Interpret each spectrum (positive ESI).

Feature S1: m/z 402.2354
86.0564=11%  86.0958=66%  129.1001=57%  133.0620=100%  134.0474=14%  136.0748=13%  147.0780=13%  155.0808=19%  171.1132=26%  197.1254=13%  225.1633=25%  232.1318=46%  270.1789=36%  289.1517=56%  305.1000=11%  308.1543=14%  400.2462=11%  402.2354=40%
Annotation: C17H32N5O6+; most likely C17H31N5O6 as [M+H]+. No structure assigned. This scan alone may not settle the call. Confidence 0.91. It comes off at 60 s.
Peak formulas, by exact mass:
m/z 402.2354 C17H32N5O6+ precursor
m/z 308.1543 C10H22N5O6+ (loss of C7H10)
m/z 270.1789 C13H24N3O3+ (loss of C4H8N2O3)
m/z 232.1318 C14H18NO2+ (loss of C3H14N4O4)
m/z 197.1254 C8H15N5O+•
m/z 171.1132 C8H15N2O2+
m/z 155.0808 C7H11N2O2+
m/z 147.0780 C8H9N3+•
m/z 136.0748 C8H10NO+
m/z 134.0474 C7H6N2O+•
m/z 133.0620 C7H7N3+•
m/z 86.0958 C5H12N+

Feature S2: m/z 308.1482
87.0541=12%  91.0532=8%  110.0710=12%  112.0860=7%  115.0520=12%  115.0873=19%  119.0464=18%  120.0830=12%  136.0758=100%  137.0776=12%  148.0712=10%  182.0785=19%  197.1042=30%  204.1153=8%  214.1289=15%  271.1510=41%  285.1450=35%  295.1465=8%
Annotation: Ion formula C16H22NO5+; adduct and structure open. This scan alone may not settle the call. Much of the strong signal is not assigned to this ion. It comes off at 57 s.

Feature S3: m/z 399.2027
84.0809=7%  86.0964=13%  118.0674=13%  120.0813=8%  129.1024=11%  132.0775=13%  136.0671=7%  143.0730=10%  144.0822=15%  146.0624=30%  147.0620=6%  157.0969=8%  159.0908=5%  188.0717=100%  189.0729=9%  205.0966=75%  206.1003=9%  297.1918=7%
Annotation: Fragments with one fitting formula: 159.0908 C10H11N2+, 129.1024 C6H13N2O+, 86.0964 C5H12N+, 84.0809 C5H10N+. No formula scored well. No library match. It comes off at 54 s.

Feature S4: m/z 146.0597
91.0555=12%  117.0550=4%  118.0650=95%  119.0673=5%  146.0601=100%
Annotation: Ion formula C9H8NO+; adduct and structure open. This scan alone may not settle the call. Confidence 0.97. It comes off at 52 s.
Peak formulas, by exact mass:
m/z 146.0601 C9H8NO+ precursor
m/z 118.0650 C8H8N+ (loss of CO)

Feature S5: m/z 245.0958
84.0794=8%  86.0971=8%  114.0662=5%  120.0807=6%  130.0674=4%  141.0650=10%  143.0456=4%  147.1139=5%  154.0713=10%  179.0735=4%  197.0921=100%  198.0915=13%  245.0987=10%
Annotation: C10H17N2O3S+; most likely C10H16N2O3S as [M+H]+. No structure assigned. This scan alone may not settle the call. Confidence 0.91. It comes off at 58 s.
Candidates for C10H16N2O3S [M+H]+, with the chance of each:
CSCCC1NC(=O)C2CC(O)CN2C1=O, p=0.39
CSCCC1N=C(O)C2CCC(O)N2C1=O (in silico), p=0.06
CSCCC1NC(=O)C2C(O)CCN2C1=O (in silico), p=0.03
other, p=0.52
Peak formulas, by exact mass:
m/z 197.0921 C9H13N2O3+ (loss of CH4S)
m/z 179.0735 C7H15O3S+ (loss of C3H2N2)
m/z 143.0456 C5H7N2O3+ (loss of C5H10S)
m/z 141.0650 C6H9N2O2+ (loss of C4H8OS)
m/z 130.0674 C6H12NS+ (loss of C4H5NO3)
m/z 86.0971 C5H12N+ (loss of C5H5NO3S)
m/z 84.0794 C5H10N+ (loss of C5H7NO3S)

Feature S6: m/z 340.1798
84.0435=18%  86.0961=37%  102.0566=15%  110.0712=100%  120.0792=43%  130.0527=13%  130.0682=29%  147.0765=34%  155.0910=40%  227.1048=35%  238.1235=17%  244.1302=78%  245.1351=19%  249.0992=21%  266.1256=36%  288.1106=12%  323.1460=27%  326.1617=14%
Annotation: Fragments with one fitting formula: 86.0961 C5H12N+. Often a marker: 86.0961 (leucine or isoleucine immonium); isomers are possible. No formula scored well. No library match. It comes off at 54 s.

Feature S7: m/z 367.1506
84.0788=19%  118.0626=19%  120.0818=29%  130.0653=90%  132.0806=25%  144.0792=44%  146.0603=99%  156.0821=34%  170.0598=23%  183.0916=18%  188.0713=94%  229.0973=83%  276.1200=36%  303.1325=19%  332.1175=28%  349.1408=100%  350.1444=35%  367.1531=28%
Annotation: C17H23N2O7+; most likely C17H22N2O7 as [M+H]+. No structure assigned. Confidence 0.86. It comes off at 48 s.
Peak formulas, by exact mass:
m/z 367.1531 C17H23N2O7+ precursor
m/z 349.1408 C17H21N2O6+ (loss of H2O)
m/z 303.1325 C16H19N2O4+ (loss of CH2O2 + H2O)
m/z 229.0973 C13H13N2O2+ (loss of C4H10O5)
m/z 188.0713 C11H10NO2+ (loss of C6H13NO5)
m/z 183.0916 C12H11N2+ (loss of C5H12O7)
m/z 170.0598 C11H8NO+ (loss of C6H15NO6)
m/z 146.0603 C9H8NO+
m/z 144.0792 C10H10N+
m/z 132.0806 C9H10N+
m/z 130.0653 C9H8N+

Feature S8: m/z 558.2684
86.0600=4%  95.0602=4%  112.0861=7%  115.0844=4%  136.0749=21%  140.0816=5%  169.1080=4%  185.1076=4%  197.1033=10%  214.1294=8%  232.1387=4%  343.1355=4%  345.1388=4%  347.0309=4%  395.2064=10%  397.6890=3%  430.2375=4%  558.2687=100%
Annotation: Fragments with one fitting formula: 95.0602 C5H7N2+, 86.0600 C4H8NO+. No formula scored well. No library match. It comes off at 59 s.

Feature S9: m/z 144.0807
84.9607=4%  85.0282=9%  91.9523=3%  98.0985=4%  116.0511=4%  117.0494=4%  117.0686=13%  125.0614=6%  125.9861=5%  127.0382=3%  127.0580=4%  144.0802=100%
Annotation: Best ion formula, uncertain: C10H10N+. It comes off at 63 s.

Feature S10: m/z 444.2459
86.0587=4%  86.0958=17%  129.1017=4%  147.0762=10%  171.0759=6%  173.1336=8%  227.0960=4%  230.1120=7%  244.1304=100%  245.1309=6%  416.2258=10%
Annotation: C19H34N5O7+; most likely C19H33N5O7 as [M+H]+. No structure assigned. This scan alone may not settle the call. Confidence 0.84. It comes off at 56 s.
Peak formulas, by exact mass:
m/z 416.2258 C18H32N4O7+•
m/z 230.1120 C9H16N3O4+
m/z 171.0759 C7H11N2O3+
m/z 147.0762 C5H11N2O3+
m/z 129.1017 C6H13N2O+
m/z 86.0958 C5H12N+

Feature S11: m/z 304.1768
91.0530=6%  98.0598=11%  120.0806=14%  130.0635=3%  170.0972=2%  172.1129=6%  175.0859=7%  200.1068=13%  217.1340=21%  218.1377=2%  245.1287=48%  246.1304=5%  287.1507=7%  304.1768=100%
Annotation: Likely N=C(N)NCCCC1NC(=O)C(Cc2ccccc2)NC1=O or a close isomer (C15H21N5O2, [M+H]+). Confidence 0.74. It comes off at 48 s.
Candidates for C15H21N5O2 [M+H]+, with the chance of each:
N=C(N)NCCCC1NC(=O)C(Cc2ccccc2)NC1=O, p=0.74
other, p=0.26
Peak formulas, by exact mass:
m/z 304.1768 C15H22N5O2+ precursor
m/z 287.1507 C15H19N4O2+ (loss of NH3)
m/z 245.1287 C14H17N2O2+ (loss of CH5N3)
m/z 217.1340 C13H17N2O+ (loss of C2H5N3O)
m/z 200.1068 C13H14NO+ (loss of C2H8N4O)
m/z 175.0859 C10H11N2O+ (loss of C5H11N3O)
m/z 172.1129 C12H14N+ (loss of C3H8N4O2)
m/z 170.0972 C12H12N+ (loss of C3H10N4O2)
m/z 130.0635 C9H8N+ (loss of C6H14N4O2)
m/z 98.0598 C5H8NO+
m/z 91.0530 C7H7+

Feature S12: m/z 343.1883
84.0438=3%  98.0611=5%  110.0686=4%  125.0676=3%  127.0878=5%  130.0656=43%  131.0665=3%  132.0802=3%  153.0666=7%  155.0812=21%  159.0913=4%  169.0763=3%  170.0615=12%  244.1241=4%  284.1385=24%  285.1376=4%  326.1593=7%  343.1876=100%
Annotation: Best ion formula, uncertain: C17H23N6O2+. Confidence 0.58. It comes off at 56 s.
Candidates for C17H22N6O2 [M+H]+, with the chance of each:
NC(N)=NCCCC1NC(=O)C(Cc2c[nH]c3ccccc23)NC1=O, p=0.18
other, p=0.82
Peak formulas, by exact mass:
m/z 343.1876 C17H23N6O2+ precursor
m/z 326.1593 C17H20N5O2+ (loss of NH3)
m/z 284.1385 C16H18N3O2+ (loss of CH5N3)
m/z 169.0763 C11H9N2+ (loss of C6H14N4O2)
m/z 159.0913 C10H11N2+ (loss of C7H12N4O2)
m/z 155.0812 C7H11N2O2+ (loss of C10H12N4)
m/z 153.0666 C7H9N2O2+ (loss of C10H14N4)
m/z 132.0802 C9H10N+
m/z 130.0656 C9H8N+
m/z 84.0438 C4H6NO+

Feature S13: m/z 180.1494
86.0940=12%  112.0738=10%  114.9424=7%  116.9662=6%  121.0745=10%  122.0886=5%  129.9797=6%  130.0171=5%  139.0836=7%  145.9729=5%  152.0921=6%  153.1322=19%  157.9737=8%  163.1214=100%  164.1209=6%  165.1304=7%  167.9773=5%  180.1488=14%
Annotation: C10H18N3+; most likely C10H17N3 as [M+H]+. No structure assigned. Confidence 0.81. It comes off at 45 s.
Peak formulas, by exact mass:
m/z 180.1488 C10H18N3+ precursor
m/z 163.1214 C10H15N2+ (loss of NH3)
m/z 121.0745 C7H9N2+ (loss of C3H9N)

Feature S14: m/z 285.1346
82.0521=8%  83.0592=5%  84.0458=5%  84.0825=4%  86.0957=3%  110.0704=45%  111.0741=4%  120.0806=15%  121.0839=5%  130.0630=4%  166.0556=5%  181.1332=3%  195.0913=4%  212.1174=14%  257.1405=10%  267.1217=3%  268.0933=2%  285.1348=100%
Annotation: Tentatively CYCLO(-HIS-PHE), O=C1NC(Cc2cnc[nH]2)C(=O)NC1Cc1ccccc1 or a related isomer (C15H16N4O2, [M+H]+). Class: Carboxylic acids and derivatives. Confidence 0.59. It comes off at 46 s.
Candidates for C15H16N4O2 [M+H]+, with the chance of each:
CYCLO(-HIS-PHE), O=C1NC(Cc2cnc[nH]2)C(=O)NC1Cc1ccccc1, p=0.59
other, p=0.41
Peak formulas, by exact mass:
m/z 285.1348 C15H17N4O2+ precursor
m/z 267.1217 C15H15N4O+ (loss of H2O)
m/z 257.1405 C14H17N4O+ (loss of CO)
m/z 212.1174 C13H14N3+ (loss of C2H3NO2)
m/z 195.0913 C13H11N2+ (loss of C2H6N2O2)
m/z 110.0704 C5H8N3+ (loss of C10H9NO2)
m/z 86.0957 C5H12N+ (loss of C10H5N3O2)
m/z 83.0592 C4H7N2+

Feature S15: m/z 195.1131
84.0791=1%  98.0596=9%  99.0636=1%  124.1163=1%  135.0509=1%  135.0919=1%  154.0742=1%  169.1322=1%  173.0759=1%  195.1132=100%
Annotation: Best ion formula, uncertain: C10H15N2O2+. This scan alone may not settle the call. Confidence 0.88. It comes off at 53 s.
Peak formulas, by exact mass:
m/z 195.1132 C10H15N2O2+ precursor
m/z 135.0919 C8H11N2+ (loss of C2H4O2)
m/z 98.0596 C5H8NO+ (loss of C5H7NO)

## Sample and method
Source given for the study: Homo sapiens
Instrument: maXis
Study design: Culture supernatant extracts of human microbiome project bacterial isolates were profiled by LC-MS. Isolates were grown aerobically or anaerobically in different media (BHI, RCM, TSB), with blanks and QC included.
Extract: SPE, 100% methanol elution
Medium: reinforced clostridial medium
Strain: Clostridium clostridioforme WAL-7855
Setting: anaerobic
Method: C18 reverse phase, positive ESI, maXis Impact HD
Material: culture supernatant
Project: HMP cultures full set
